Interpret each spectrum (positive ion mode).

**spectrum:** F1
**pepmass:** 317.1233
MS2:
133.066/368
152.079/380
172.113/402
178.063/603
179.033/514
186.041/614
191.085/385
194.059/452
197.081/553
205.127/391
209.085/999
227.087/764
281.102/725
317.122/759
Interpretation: Tentative composition C14H21O8+. A better scan would help confirm this. Much of the strong signal is not assigned to this ion. Elutes at 2.2 min.

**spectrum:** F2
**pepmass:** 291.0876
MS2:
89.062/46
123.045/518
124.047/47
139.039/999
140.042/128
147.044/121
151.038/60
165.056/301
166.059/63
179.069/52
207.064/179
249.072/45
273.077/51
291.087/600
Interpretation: The ion is C15H15O6+. A better scan would help confirm this. Confidence 0.96. Elutes at 2.2 min.
Annotated peaks: m/z 291.087 C15H15O6+ (precursor); m/z 273.077 C15H13O5+; m/z 207.064 C11H11O4+; m/z 147.044 C9H7O2+; m/z 139.039 C7H7O3+; m/z 123.045 C7H7O2+

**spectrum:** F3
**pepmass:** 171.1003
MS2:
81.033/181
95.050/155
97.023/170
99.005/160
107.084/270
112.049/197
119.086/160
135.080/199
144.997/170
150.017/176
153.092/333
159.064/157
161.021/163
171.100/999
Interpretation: Precursor loses 2 H2O to 135.080, CH2O2 + H2O to 107.084. Elutes at 2.2 min.

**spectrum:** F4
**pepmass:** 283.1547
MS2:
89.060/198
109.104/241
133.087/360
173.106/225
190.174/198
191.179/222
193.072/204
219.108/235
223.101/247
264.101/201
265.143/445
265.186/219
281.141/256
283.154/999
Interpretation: Tentative composition C15H23O5+. Much of the strong signal is not assigned to this ion. Elutes at 2.2 min.

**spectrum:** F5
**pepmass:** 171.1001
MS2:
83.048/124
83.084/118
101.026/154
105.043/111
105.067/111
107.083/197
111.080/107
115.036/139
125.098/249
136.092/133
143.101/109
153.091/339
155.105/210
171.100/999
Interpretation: Precursor loses C2H4O2 to 111.080, CH2O2 + H2O to 107.083. Elutes at 2.3 min.

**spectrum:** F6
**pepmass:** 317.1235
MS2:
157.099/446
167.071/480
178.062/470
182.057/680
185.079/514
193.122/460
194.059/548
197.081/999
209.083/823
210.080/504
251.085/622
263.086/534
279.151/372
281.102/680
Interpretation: Tentative composition C14H21O8+. Much of the strong signal is not assigned to this ion. Elutes at 2.3 min.

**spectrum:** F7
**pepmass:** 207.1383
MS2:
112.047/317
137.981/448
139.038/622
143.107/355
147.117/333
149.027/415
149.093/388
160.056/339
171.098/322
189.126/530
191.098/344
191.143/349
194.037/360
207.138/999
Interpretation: Tentative composition C13H19O2+. Much of the strong signal is not assigned to this ion. Elutes at 2.3 min.

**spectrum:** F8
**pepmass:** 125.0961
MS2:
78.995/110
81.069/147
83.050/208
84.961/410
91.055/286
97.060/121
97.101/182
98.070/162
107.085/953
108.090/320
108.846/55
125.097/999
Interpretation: The ion is C8H13O+. A better scan would help confirm this. Confidence 0.95. Elutes at 2.3 min.
Structure candidates for C8H12O [M+H]+, most likely first: 2,3-Dimethyl-2-cyclohexen-1-one, CC1=C(C)C(=O)CCC1 4%; 6-Methyl-3,5-heptadien-2-one, CC(=O)C=CC=C(C)C 3%; 3,6-dimethylcyclohex-2-en-1-one, CC1=CC(=O)C(C)CC1 3%; other 90%
Annotated peaks: m/z 125.097 C8H13O+ (precursor); m/z 107.085 C8H11+; m/z 97.101 C7H13+; m/z 91.055 C7H7+; m/z 83.050 C5H7O+

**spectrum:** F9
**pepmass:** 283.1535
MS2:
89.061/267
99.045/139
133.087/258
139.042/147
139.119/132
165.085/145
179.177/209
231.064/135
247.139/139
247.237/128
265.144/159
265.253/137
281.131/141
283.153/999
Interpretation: Tentative composition C15H23O5+. Much of the strong signal is not assigned to this ion. Elutes at 2.3 min.

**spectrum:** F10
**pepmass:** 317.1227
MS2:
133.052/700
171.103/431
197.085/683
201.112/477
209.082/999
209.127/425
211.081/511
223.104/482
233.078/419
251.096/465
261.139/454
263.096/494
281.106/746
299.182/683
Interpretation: Tentative composition C14H21O8+. A better scan would help confirm this. Much of the strong signal is not assigned to this ion. Elutes at 2.3 min.

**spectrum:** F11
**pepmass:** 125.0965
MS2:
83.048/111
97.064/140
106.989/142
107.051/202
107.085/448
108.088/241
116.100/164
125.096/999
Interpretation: C8H13O+; most likely C8H12O as [M+H]+. No structure assigned. Elutes at 2.3 min.

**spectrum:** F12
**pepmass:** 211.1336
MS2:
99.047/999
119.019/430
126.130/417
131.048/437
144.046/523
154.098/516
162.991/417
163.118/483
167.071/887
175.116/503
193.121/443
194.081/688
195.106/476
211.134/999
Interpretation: Tentative composition C12H19O3+. Much of the strong signal is not assigned to this ion. Elutes at 2.3 min.

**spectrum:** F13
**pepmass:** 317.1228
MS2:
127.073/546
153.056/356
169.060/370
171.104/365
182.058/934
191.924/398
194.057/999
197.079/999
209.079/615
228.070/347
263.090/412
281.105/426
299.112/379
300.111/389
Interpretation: Tentative composition C14H21O8+. A better scan would help confirm this. Much of the strong signal is not assigned to this ion. Elutes at 2.3 min.

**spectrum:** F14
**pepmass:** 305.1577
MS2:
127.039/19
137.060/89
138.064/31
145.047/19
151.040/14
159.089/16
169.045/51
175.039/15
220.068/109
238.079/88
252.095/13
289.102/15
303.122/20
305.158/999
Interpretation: The ion is C12H26NaO7+. Another ion of the same compound would help confirm this. Elutes at 2.3 min.

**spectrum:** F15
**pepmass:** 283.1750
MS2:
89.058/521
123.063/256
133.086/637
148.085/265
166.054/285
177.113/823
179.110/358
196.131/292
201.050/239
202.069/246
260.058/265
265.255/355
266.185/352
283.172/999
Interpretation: No annotation. Elutes at 2.3 min.

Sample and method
Listed for the study as a whole: Homo sapiens, environmental samples
Acquired on: maXis
Preparation in this study: Swab samples extracted and analysed by LC-MS/MS on a maXis QTOF instrument; samples run in 96-well plates.
Run details: material: house wall surface
Title: Amazon skin and environmental samples
Accession: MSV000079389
